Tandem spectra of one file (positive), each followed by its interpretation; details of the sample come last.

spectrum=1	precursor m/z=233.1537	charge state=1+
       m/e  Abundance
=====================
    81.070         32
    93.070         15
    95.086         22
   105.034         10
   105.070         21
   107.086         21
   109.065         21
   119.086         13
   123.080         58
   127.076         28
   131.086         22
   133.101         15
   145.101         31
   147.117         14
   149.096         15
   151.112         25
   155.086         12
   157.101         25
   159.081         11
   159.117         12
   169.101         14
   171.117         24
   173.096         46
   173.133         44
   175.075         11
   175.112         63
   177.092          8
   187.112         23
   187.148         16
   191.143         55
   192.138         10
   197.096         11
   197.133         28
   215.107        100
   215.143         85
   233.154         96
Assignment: Composition C15H21O2+; not identified further. (p = 1.00). Retention 7.8 min.
Annotated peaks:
  m/z 233.154 C15H21O2+ precursor
  m/z 215.143 C15H19O+
  m/z 197.133 C15H17+
  m/z 191.143 C13H19O+
  m/z 187.148 C14H19+
  m/z 187.112 C13H15O+
  m/z 177.092 C11H13O2+
  m/z 175.112 C12H15O+
  m/z 175.075 C11H11O2+
  m/z 173.133 C13H17+
  m/z 173.096 C12H13O+
  m/z 171.117 C13H15+
  m/z 169.101 C13H13+
  m/z 159.117 C12H15+
  m/z 159.081 C11H11O+
  m/z 157.101 C12H13+
  m/z 155.086 C12H11+
  m/z 151.112 C10H15O+
  m/z 149.096 C10H13O+
  m/z 147.117 C11H15+
  m/z 145.101 C11H13+
  m/z 133.101 C10H13+
  m/z 131.086 C10H11+
  m/z 127.076 C7H11O2+
  m/z 123.080 C8H11O+
  m/z 119.086 C9H11+
  m/z 109.065 C7H9O+
  m/z 107.086 C8H11+
  m/z 105.070 C8H9+
  m/z 105.034 C7H5O+
  m/z 95.086 C7H11+
  m/z 93.070 C7H9+
  m/z 81.070 C6H9+

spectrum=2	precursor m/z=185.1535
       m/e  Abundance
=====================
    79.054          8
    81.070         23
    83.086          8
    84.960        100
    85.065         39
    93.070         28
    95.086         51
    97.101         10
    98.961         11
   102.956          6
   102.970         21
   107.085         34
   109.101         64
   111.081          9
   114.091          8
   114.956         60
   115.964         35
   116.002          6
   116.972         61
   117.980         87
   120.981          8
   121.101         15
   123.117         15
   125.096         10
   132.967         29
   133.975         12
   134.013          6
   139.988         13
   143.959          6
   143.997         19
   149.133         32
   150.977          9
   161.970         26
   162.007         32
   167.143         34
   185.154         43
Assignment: Ion C11H21O2+, likely [M+H]+ of C11H20O2; structure open. Much of the strong signal is not assigned to this ion. Retention 7.9 min.

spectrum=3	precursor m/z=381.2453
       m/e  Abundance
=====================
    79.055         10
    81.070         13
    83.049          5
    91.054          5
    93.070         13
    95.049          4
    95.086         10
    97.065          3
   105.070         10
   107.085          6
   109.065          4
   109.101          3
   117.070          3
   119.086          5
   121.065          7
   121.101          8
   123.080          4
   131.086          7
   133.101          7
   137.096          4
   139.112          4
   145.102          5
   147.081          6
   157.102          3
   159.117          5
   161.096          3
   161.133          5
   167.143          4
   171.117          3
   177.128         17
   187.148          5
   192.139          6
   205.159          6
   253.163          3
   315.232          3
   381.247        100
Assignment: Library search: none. Ranked ion formulas (unconfirmed): C22H37O3S+ (score 0.17, explains 96%). By mass alone: 171.117 C13H15+, 167.143 C11H19O+, 161.133 C12H17+, 159.117 C12H15+, 145.102 C11H13+, 139.112 C9H15O+, 137.096 C9H13O+, 133.101 C10H13+, 131.086 C10H11+, 123.080 C8H11O+, 121.101 C9H13+, 121.065 C8H9O+, 119.086 C9H11+, 117.070 C9H9+, 109.101 C8H13+, 109.065 C7H9O+, 107.085 C8H11+, 105.070 C8H9+, 97.065 C6H9O+, 95.086 C7H11+, 95.049 C6H7O+, 93.070 C7H9+, 91.054 C7H7+, 83.049 C5H7O+, 81.070 C6H9+, 79.055 C6H7+. Retention 8.0 min.

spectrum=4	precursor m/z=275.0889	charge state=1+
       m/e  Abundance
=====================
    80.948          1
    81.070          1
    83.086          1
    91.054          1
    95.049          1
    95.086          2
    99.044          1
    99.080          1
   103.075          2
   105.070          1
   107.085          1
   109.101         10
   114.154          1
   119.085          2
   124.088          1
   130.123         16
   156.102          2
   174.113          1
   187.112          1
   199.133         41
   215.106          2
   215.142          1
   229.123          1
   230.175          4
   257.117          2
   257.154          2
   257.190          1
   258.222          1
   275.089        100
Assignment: Composition C13H16NaO5+; not identified further. This ion alone may not settle the call. Retention 8.0 min.

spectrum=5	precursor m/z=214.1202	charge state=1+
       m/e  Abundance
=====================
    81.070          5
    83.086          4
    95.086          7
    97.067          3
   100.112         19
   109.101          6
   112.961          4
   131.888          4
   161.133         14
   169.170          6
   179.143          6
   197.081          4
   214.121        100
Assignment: Ion formula probably C12H17NNaO+. This scan alone may not settle the call. (p = 0.79). Retention 8.1 min.
Annotated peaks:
  m/z 214.121 C12H17NNaO+ precursor
  m/z 161.133 C12H17+
  m/z 109.101 C8H13+
  m/z 100.112 C6H14N+
  m/z 95.086 C7H11+
  m/z 83.086 C6H11+
  m/z 81.070 C6H9+

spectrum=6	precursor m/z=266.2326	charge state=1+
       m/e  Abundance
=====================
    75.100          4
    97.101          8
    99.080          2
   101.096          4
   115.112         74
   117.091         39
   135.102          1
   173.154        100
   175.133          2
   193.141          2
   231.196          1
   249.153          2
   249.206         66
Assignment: Likely Tri(propylene glycol) butyl ether, CCCCOCC(C)OCC(C)OCC(C)O (C13H28O4, [M+NH4]+). Class: Organooxygen compounds. (p = 0.71). Retention 8.2 min.
Chance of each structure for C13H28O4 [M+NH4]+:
  Tri(propylene glycol) butyl ether, CCCCOCC(C)OCC(C)OCC(C)O 0.71
  3-[3-(3-butoxypropoxy)propoxy]propan-1-ol, CCCCOCCCOCCCOCCCO 0.08
  something else 0.21
Annotated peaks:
  m/z 249.206 C13H29O4+
  m/z 173.154 C10H21O2+
  m/z 117.091 C6H13O2+
  m/z 115.112 C7H15O+
  m/z 97.101 C7H13+

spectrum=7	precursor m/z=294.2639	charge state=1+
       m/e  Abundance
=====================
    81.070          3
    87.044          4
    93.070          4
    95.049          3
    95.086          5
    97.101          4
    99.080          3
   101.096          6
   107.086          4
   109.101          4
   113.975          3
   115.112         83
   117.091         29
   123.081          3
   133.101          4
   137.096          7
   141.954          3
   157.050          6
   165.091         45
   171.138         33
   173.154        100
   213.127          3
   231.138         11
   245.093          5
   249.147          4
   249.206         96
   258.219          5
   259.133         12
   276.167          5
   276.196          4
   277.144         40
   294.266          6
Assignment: Ion C15H36NO4+, likely [M+NH4]+ of C15H32O4; structure open. Much of the strong signal is not assigned to this ion. Retention 8.2 min.

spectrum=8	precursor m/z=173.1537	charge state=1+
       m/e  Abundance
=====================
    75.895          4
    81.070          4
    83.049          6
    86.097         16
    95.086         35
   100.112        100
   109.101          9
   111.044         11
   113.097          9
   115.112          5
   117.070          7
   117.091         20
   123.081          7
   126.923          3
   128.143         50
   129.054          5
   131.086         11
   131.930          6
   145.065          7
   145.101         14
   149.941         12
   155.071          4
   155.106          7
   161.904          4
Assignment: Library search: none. No formula scored well. Precursor loses C4H8 to 117.091. By mass alone: 128.143 C8H18N+, 117.091 C6H13O2+, 115.112 C7H15O+, 113.097 C7H13O+, 100.112 C6H14N+. Retention 8.2 min.

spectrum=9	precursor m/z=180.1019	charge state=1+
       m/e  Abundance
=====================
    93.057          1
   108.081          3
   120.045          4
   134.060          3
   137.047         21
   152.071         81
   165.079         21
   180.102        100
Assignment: [M+H]+ of C10H13NO2; best candidate, uncertain: ethyl 4-(methylamino)benzoate, CCOC(=O)c1ccc(NC)cc1. Class: Benzene and substituted derivatives. (p = 0.54). Retention 8.3 min.
Chance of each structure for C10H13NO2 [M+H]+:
  ethyl 4-(methylamino)benzoate, CCOC(=O)c1ccc(NC)cc1 0.54
  something else 0.46
Annotated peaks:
  m/z 180.102 C10H14NO2+ precursor
  m/z 165.079 C9H11NO2+•
  m/z 152.071 C8H10NO2+
  m/z 137.047 C7H7NO2+•
  m/z 120.045 C7H6NO+

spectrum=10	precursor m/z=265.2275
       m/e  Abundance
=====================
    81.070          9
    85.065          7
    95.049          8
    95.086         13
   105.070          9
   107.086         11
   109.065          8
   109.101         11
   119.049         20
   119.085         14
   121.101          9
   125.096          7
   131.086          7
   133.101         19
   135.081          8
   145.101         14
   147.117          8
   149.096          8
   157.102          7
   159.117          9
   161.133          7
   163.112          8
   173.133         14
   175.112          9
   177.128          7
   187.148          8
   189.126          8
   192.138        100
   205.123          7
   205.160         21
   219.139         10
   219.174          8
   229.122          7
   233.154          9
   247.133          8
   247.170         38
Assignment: Ion formula probably C16H29N2O+. This spectrum alone may not be enough to confirm it. (p = 0.67). Retention 8.3 min.
Annotated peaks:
  m/z 219.174 C15H23O+
  m/z 205.160 C14H21O+
  m/z 192.138 C12H18NO+
  m/z 187.148 C14H19+
  m/z 177.128 C12H17O+
  m/z 173.133 C13H17+
  m/z 163.112 C11H15O+
  m/z 161.133 C12H17+
  m/z 149.096 C10H13O+
  m/z 147.117 C11H15+
  m/z 145.101 C11H13+
  m/z 135.081 C9H11O+
  m/z 133.101 C10H13+
  m/z 131.086 C10H11+
  m/z 125.096 C8H13O+
  m/z 121.101 C9H13+
  m/z 119.085 C9H11+
  m/z 119.049 C8H7O+
  m/z 109.101 C8H13+
  m/z 109.065 C7H9O+
  m/z 107.086 C8H11+
  m/z 105.070 C8H9+
  m/z 95.086 C7H11+
  m/z 95.049 C6H7O+
  m/z 85.065 C5H9O+
  m/z 81.070 C6H9+

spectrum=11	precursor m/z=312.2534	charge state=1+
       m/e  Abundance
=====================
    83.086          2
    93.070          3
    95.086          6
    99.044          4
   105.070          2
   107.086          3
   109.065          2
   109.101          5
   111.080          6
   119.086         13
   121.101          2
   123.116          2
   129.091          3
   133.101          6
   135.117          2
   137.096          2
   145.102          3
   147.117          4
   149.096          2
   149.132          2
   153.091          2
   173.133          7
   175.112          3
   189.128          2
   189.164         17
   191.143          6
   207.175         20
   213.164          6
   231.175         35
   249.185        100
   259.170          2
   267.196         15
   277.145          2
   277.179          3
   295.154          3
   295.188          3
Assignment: Ion C18H34NO3+, likely [M+NH4]+ of C18H30O3; structure open. (p = 0.86). Retention 8.3 min.
Annotated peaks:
  m/z 267.196 C16H27O3+
  m/z 249.185 C16H25O2+
  m/z 231.175 C16H23O+
  m/z 213.164 C16H21+
  m/z 207.175 C14H23O+
  m/z 133.101 C10H13+
  m/z 119.086 C9H11+
  m/z 111.080 C7H11O+
  m/z 109.101 C8H13+
  m/z 95.086 C7H11+

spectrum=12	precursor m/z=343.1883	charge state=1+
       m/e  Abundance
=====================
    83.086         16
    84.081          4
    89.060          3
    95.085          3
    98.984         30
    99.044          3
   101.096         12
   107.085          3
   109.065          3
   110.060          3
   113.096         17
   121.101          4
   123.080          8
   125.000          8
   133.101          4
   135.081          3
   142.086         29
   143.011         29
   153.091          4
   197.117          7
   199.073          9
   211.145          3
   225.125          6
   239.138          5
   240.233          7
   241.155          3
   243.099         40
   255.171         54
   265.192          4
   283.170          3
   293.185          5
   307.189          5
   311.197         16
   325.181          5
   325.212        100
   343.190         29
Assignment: Ion formula probably C14H32O7P+. This scan alone may not settle the call. Retention 8.3 min.

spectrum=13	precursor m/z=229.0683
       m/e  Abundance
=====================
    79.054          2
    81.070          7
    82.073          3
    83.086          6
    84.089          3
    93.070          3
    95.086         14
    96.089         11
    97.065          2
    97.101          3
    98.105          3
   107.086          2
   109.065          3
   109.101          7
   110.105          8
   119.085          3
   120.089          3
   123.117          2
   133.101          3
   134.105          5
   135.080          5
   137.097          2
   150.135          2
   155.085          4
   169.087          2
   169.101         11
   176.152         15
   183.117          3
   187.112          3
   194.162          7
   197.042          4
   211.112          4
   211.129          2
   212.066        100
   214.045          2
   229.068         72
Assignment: Ion formula probably C14H13OS+. (p = 0.65). Retention 8.3 min.
Annotated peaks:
  m/z 229.068 C14H13OS+ precursor
  m/z 212.066 C14H12S+•
  m/z 197.042 C13H9S+
  m/z 169.101 C13H13+
  m/z 81.070 C6H9+

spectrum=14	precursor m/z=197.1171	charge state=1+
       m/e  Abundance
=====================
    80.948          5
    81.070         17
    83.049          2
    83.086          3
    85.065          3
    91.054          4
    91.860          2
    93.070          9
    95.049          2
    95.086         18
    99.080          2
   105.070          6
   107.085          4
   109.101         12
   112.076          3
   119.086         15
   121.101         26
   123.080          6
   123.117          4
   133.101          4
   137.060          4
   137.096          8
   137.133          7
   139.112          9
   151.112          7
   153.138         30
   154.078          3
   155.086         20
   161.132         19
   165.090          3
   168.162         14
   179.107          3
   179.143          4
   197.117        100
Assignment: Composition C11H17O3+; not identified further. (p = 1.00). Retention 8.4 min.
Annotated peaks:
  m/z 197.117 C11H17O3+ precursor
  m/z 179.107 C11H15O2+
  m/z 165.090 C10H13O2+
  m/z 151.112 C10H15O+
  m/z 139.112 C9H15O+
  m/z 137.096 C9H13O+
  m/z 137.060 C8H9O2+
  m/z 133.101 C10H13+
  m/z 123.117 C9H15+
  m/z 123.080 C8H11O+
  m/z 121.101 C9H13+
  m/z 119.086 C9H11+
  m/z 109.101 C8H13+
  m/z 107.085 C8H11+
  m/z 105.070 C8H9+
  m/z 99.080 C6H11O+
  m/z 95.086 C7H11+
  m/z 95.049 C6H7O+
  m/z 93.070 C7H9+
  m/z 91.054 C7H7+
  m/z 85.065 C5H9O+
  m/z 83.086 C6H11+
  m/z 83.049 C5H7O+
  m/z 81.070 C6H9+

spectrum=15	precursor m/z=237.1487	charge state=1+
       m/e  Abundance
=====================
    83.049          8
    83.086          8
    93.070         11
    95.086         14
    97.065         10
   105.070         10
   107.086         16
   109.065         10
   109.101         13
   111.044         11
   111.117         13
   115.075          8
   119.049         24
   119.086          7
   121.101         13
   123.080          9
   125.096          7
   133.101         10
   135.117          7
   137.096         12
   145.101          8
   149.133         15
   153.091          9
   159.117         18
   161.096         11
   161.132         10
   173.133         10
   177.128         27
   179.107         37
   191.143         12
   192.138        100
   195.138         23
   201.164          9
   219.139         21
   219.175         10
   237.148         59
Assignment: Ion C14H21O3+, likely [M+H]+ of C14H20O3; structure open. (p = 0.90). Retention 8.4 min.
Chance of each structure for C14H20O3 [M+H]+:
  CC(=O)C=C(C)C12OOC(C=C1C)CC2(C)C 0.10
  something else 0.90
Annotated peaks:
  m/z 237.148 C14H21O3+ precursor
  m/z 219.139 C14H19O2+
  m/z 195.138 C12H19O2+
  m/z 191.143 C13H19O+
  m/z 179.107 C11H15O2+
  m/z 177.128 C12H17O+
  m/z 173.133 C13H17+
  m/z 161.132 C12H17+
  m/z 161.096 C11H13O+
  m/z 159.117 C12H15+
  m/z 153.091 C9H13O2+
  m/z 149.133 C11H17+
  m/z 145.101 C11H13+
  m/z 137.096 C9H13O+
  m/z 135.117 C10H15+
  m/z 133.101 C10H13+
  m/z 125.096 C8H13O+
  m/z 123.080 C8H11O+
  m/z 121.101 C9H13+
  m/z 119.086 C9H11+
  m/z 119.049 C8H7O+
  m/z 115.075 C6H11O2+
  m/z 111.117 C8H15+
  m/z 111.044 C6H7O2+
  m/z 109.101 C8H13+
  m/z 109.065 C7H9O+
  m/z 107.086 C8H11+
  m/z 105.070 C8H9+
  m/z 97.065 C6H9O+
  m/z 95.086 C7H11+
  m/z 93.070 C7H9+
  m/z 83.086 C6H11+
  m/z 83.049 C5H7O+

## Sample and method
Source given for the study: environmental samples
Acquired on: Q Exactive
Setting: coral reef
Material: reef water dissolved organic matter
Data set: Moorea2021 Diel PearlJam Recharge
